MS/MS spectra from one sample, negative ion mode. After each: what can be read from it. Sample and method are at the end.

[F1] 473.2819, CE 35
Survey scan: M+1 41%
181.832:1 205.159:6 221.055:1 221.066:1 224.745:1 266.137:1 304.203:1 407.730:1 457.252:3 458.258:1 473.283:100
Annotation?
Best ion formula, uncertain: C28H42O4P-. A better scan would help confirm this. tR 215 s.

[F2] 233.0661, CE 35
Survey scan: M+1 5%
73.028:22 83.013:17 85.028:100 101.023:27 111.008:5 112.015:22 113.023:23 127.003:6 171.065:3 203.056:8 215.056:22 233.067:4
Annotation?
Best ion formula, uncertain: C9H13O7-. tR 224 s.

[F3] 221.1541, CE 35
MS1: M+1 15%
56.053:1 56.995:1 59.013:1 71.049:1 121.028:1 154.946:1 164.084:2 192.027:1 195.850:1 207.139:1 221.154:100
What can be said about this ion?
Best ion formula, uncertain: C14H21O2-. A better scan would help confirm this. tR 224 s.

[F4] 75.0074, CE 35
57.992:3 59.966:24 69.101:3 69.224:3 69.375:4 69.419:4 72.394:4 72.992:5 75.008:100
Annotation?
Likely inorganic or metal-containing ion. A better scan would help confirm this. (p = 0.78). tR 227 s.

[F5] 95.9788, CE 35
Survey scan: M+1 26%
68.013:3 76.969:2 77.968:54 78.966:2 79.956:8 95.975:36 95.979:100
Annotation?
Likely inorganic or metal-containing ion. (p = 0.80). tR 227 s.

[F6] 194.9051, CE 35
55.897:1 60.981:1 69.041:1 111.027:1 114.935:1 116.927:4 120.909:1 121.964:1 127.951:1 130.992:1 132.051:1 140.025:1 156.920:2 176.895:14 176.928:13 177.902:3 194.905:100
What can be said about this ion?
Likely inorganic or metal-containing ion. (p = 0.80). tR 230 s.

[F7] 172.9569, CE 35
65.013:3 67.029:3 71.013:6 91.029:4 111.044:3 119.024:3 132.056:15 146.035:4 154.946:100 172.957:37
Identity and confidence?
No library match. Tentative formulas, best first: C7H3Cl2O-, score 0.12. Mass differences fit H2O to 154.946. tR 232 s.

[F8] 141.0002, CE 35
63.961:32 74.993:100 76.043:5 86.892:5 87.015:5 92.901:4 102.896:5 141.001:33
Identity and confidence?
Likely inorganic or metal-containing ion. A better scan would help confirm this. (p = 0.78). tR 234 s.

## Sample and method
MS platform: Q Exactive
Latitude and longitude as deposited: 48.15 N, 123.01 W
Treatment: 13C7,15N-labelled homarine
Material: marine particulate matter on filter
Setting: Puget Sound seawater, 8 m depth, summer
Method: HILIC negative mode DDA
Time: 0 hours
Dose: 90 nM
Dataset: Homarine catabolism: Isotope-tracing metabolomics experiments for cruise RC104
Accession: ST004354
